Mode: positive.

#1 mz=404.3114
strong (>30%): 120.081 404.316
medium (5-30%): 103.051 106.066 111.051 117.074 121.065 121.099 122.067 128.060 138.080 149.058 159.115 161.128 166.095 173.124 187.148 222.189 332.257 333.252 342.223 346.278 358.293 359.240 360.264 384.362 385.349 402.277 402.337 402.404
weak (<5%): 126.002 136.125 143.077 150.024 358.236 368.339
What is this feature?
Composition C25H42NO3+; not identified further. This scan alone may not settle the call. tR 7.4 min.

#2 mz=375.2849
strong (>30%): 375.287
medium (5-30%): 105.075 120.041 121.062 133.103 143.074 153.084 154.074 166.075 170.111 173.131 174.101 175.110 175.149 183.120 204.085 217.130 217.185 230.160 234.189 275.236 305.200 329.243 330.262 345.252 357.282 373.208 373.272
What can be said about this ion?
Best ion formula, uncertain: C22H40NaO3+. This ion alone may not settle the call. tR 7.5 min.

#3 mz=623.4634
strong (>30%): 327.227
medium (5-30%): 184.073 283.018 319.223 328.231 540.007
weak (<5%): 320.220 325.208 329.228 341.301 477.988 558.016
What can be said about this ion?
Best ion formula, uncertain: C35H63N2O7+. This ion alone may not settle the call. tR 6.5 min.
Peak formulas, by exact mass: 327.227 C17H31N2O4+

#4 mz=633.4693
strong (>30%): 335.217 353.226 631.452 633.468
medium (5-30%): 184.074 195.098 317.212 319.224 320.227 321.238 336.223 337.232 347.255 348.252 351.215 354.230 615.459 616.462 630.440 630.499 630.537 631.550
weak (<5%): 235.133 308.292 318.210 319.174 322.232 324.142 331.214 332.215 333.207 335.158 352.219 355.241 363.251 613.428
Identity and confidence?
Likely formula C36H66O7 ([M+Na]+, ion C36H66NaO7+). Likely class: Fatty Acyls. tR 7.5 min.
Peak formulas, by exact mass: 195.098 C9H16NaO3+; 235.133 C14H19O3+; 317.212 C20H29O3+; 321.238 C18H34NaO3+; 333.207 C20H29O4+; 335.217 C18H32NaO4+; 337.232 C18H34NaO4+; 615.459 C36H64NaO6+ (loss of H2O); 633.468 C36H66NaO7+ (precursor)
Chance of each structure for C36H66O7 [M+Na]+: CCCCCCC(O)CC=CCCCCCCCC(=O)OOOC(=O)CCCCCCCC=CCC(O)CCCCCC 0.08; CCCCCC=CCC(O)C(O)CCCCCCCC(=O)OOC(=O)CCCCCCCC=CCC(O)CCCCCC (in silico) 0.07; CCCCCC=CCC(O)C(O)CCCCCCCC(=O)OC(CCCCCCCC(=O)O)C(O)CC=CCCCCC (in silico) 0.03; other 0.82

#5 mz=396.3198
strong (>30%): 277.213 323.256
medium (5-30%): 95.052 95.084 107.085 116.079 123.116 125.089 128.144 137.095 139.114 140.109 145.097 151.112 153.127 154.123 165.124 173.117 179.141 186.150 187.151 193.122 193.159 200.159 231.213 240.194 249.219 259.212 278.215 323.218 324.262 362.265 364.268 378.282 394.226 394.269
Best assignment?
Low-mass fragments fit 154.123 C9H16NO+, 128.144 C8H18N+, 107.085 C8H11+. Candidate ion formulas, none certain: C22H42N3O3+ (76% of fragment height). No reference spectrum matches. tR 5.3 min.

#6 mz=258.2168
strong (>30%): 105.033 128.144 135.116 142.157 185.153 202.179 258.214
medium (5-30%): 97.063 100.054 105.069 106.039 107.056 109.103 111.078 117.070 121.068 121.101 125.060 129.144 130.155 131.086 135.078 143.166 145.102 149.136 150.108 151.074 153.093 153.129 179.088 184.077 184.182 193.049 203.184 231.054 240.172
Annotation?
Low-mass fragments fit 128.144 C8H18N+. Formula: undetermined. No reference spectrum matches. tR 4.1 min.

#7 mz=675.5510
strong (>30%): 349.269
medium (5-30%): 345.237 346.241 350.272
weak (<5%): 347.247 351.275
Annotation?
Candidate ion formulas, none certain: C37H75N2O8+ (100% of fragment height). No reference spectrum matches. tR 7.3 min.

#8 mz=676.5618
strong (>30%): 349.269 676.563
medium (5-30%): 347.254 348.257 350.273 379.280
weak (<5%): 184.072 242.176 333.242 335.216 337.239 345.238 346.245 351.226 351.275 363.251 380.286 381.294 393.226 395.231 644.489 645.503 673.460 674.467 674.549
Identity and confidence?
Candidate ion formulas, none certain: C40H74N3O5+ (85% of fragment height). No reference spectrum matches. tR 7.4 min.

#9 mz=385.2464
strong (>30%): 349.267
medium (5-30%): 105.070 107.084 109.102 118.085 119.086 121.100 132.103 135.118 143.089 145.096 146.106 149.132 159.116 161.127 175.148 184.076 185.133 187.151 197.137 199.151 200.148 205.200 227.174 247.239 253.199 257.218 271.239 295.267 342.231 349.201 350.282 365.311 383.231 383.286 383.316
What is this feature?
Low-mass fragments fit 149.132 C11H17+, 135.118 C10H15+, 132.103 C6H14NO2+, 118.085 C5H12NO2+, 109.102 C8H13+, 105.070 C8H9+. Formula: undetermined. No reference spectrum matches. tR 7.6 min.

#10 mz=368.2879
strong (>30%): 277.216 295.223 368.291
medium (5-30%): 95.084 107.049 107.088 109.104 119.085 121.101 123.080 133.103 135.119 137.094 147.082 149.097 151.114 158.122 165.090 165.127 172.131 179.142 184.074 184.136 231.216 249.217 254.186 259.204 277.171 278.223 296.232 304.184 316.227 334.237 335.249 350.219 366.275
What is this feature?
Best ion formula, uncertain: C20H38N3O3+. This ion alone may not settle the call. tR 4.6 min.
Peak formulas, by exact mass: 107.049 C7H7O+; 119.085 C9H11+; 121.101 C9H13+; 123.080 C8H11O+; 149.097 C10H13O+; 165.090 C10H13O2+; 165.127 C11H17O+; 179.142 C12H19O+; 184.074 C12H10NO+; 249.217 C12H29N2O3+; 254.186 C13H24N3O2+; 277.216 C18H29O2+ (loss of C2H9N3O); 278.223 C16H28N3O+ (loss of C4H10O2); 296.232 C16H30N3O2+ (loss of C4H8O); 368.291 C20H38N3O3+ (precursor)

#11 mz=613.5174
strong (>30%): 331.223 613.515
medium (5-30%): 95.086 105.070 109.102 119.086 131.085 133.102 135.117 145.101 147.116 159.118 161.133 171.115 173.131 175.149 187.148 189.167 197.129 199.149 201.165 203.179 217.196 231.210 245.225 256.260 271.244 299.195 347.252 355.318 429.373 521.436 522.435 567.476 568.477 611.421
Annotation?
Best ion formula, uncertain: C40H69O4+. tR 7.1 min.
Peak formulas, by exact mass: 95.086 C7H11+; 105.070 C8H9+; 109.102 C8H13+; 119.086 C9H11+; 131.085 C10H11+; 133.102 C10H13+; 135.117 C10H15+; 145.101 C11H13+; 147.116 C11H15+; 161.133 C12H17+; 173.131 C13H17+; 175.149 C13H19+; 187.148 C14H19+; 199.149 C15H19+; 201.165 C15H21+; 203.179 C15H23+; 217.196 C16H25+; 231.210 C17H27+; 245.225 C18H29+; 271.244 C20H31+; 331.223 C21H31O3+; 355.318 C22H43O3+; 429.373 C29H49O2+; 567.476 C38H63O3+ (loss of C2H6O); 613.515 C40H69O4+ (precursor)

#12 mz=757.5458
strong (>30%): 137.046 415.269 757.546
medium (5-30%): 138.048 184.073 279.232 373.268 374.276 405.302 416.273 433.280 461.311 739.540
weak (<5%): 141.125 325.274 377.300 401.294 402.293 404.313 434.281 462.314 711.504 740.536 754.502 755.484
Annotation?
Best ion formula, uncertain: C41H78N2O8P+. This ion alone may not settle the call. tR 7.7 min.
Peak formulas, by exact mass: 137.046 C4H9O5+; 184.073 C5H15NO4P+; 279.232 C18H31O2+; 739.540 C41H76N2O7P+ (loss of H2O); 757.546 C41H78N2O8P+ (precursor)

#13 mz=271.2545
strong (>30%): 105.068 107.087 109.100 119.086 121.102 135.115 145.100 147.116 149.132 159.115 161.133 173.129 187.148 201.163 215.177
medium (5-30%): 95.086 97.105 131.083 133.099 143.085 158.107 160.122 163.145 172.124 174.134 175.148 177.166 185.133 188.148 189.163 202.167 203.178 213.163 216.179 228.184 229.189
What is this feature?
Formula: undetermined. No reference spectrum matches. tR 7.8 min.

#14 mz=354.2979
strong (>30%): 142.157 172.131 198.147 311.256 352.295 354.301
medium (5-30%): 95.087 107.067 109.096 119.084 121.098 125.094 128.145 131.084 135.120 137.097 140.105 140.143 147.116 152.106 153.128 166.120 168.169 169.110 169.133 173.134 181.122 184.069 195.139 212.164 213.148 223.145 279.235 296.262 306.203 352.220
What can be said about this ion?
Best ion formula, uncertain: C19H41NNaO3+. This ion alone may not settle the call. tR 4.9 min.

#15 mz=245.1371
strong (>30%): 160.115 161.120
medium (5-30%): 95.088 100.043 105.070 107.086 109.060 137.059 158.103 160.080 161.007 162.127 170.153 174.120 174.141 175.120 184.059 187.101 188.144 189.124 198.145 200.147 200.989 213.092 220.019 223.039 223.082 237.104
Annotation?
Low-mass fragments fit 107.086 C8H11+, 105.070 C8H9+. Formula: undetermined. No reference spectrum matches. tR 4.6 min.

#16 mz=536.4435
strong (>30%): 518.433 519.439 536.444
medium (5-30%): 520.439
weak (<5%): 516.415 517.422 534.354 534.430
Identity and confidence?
Neutral losses: H2O to 518.433. Candidate ion formulas, none certain: C36H58NO2+ (81% of fragment height); C29H63NO5P+ (81% of fragment height). The first would be C36H57NO2 as [M+H]+. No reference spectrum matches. tR 7.5 min.

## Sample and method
Source given for the study: animalia
Mass spectrometer: maXis
Preparation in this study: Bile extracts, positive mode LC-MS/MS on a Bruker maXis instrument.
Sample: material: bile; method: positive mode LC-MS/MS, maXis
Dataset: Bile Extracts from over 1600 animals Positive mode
